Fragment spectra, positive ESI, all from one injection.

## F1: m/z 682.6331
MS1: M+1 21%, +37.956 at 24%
pk 60.045 999 [C2H6NO+], pk 81.070 158 [C6H9+], pk 83.086 138 [C6H11+], pk 95.086 170 [C7H11+], pk 119.086 137 [C9H11+], pk 184.073 194 [C9H12O4+•], pk 262.253 622 [C18H32N+], pk 280.264 473 [C18H34NO+], pk 298.274 248 [C18H36NO2+], pk 664.625 142 [C42H82NO4+ loss of H2O]
-> C42H84NO5+; most likely C42H83NO5 as [M+H]+. No structure assigned. Elutes at 839 s. Energy setting: 30.

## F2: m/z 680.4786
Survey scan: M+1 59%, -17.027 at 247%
pk 81.070 84 [C6H9+], pk 95.086 100 [C7H11+], pk 109.102 94 [C8H13+], pk 184.073 371 [C5H15NO4P+], pk 439.202 210, pk 495.265 999 [C30H40O4P+], pk 496.272 171, pk 551.329 494 [C34H48O4P+], pk 552.330 101, pk 607.387 105
-> Best ion formula, uncertain: C42H67NO4P+. Elutes at 840 s. Energy setting: 30.

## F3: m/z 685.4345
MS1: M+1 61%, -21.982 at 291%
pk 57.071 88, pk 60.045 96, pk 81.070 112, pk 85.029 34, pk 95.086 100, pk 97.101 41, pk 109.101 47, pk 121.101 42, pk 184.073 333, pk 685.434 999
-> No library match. No formula scored well. Small ions: 121.101 C9H13+, 109.101 C8H13+, 97.101 C7H13+, 95.086 C7H11+, 85.029 C4H5O2+, 81.070 C6H9+. Elutes at 840 s. Energy setting: 30.

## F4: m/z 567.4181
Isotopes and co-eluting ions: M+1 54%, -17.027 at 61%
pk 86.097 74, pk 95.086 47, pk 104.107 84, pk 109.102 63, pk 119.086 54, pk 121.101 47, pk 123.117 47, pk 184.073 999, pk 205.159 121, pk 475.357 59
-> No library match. Tentative formulas, best first: C32H59N2O4S+ 0.23. Small ions: 119.086 C9H11+, 109.102 C8H13+, 104.107 C5H14NO+, 86.097 C5H12N+. Elutes at 840 s. Energy setting: 30.

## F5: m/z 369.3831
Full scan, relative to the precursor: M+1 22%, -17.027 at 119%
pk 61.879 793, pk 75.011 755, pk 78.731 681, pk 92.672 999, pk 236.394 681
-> Best ion formula, uncertain: C23H49N2O+. A better scan would help confirm this. Some main peaks are unassigned, so the spectrum may be mixed. Elutes at 841 s. Energy setting: 30.

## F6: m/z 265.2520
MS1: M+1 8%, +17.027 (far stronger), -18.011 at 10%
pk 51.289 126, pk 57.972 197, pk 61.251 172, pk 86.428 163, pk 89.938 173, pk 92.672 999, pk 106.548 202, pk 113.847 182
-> Best ion formula, uncertain: C18H33O+. Some main peaks are unassigned, so the spectrum may be mixed. Elutes at 841 s. Energy setting: 30.

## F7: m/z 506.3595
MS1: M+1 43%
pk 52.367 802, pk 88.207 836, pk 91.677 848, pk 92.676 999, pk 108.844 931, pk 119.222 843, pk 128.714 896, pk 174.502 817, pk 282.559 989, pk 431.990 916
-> Composition C26H53NO6P+; not identified further. A better scan would help confirm this. Some main peaks are unassigned, so the spectrum may be mixed. Elutes at 842 s. Energy setting: 30.

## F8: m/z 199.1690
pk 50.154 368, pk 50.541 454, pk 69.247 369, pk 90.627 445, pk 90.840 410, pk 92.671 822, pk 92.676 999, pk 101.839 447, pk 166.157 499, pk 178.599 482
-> Composition C12H23O2+; not identified further. A better scan would help confirm this. Some main peaks are unassigned, so the spectrum may be mixed. Elutes at 842 s. Energy setting: 30.

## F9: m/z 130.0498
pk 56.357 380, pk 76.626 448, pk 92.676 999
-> Composition C5H8NO3+; not identified further. A better scan would help confirm this. Some main peaks are unassigned, so the spectrum may be mixed. Elutes at 843 s. Energy setting: 30.

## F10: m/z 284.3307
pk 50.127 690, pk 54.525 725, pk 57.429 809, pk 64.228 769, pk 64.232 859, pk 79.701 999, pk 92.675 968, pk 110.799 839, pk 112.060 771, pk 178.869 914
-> Best ion formula, uncertain: C19H42N+. A better scan would help confirm this. Some main peaks are unassigned, so the spectrum may be mixed. Elutes at 843 s. Energy setting: 30.

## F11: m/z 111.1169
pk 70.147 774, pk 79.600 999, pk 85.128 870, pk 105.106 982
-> Composition C8H15+; not identified further. A better scan would help confirm this. Some main peaks are unassigned, so the spectrum may be mixed. Elutes at 843 s. Energy setting: 30.

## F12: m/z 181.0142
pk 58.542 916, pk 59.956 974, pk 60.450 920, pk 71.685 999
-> Reads as inorganic or metal-containing ion. A better scan would help confirm this. Elutes at 843 s. Energy setting: 30.

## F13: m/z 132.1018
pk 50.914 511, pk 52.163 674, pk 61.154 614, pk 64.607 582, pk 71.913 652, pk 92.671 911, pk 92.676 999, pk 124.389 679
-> Composition C6H14NO2+; not identified further. A better scan would help confirm this. Some main peaks are unassigned, so the spectrum may be mixed. Elutes at 843 s. Energy setting: 30.

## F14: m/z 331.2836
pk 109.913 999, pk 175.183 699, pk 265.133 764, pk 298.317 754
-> Best ion formula, uncertain: C19H39O4+. Another ion of the same compound would help confirm this. Some main peaks are unassigned, so the spectrum may be mixed. Elutes at 844 s. Energy setting: 30.

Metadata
Organism or sample type: Mus musculus
Instrument: Thermo Q Exactive Orbitrap
Strain: C57BL/6
Time: day 21 after surgery
Material: kidney
Method: positive mode
Treatment: unilateral ischemia-reperfusion (UIR)
Sample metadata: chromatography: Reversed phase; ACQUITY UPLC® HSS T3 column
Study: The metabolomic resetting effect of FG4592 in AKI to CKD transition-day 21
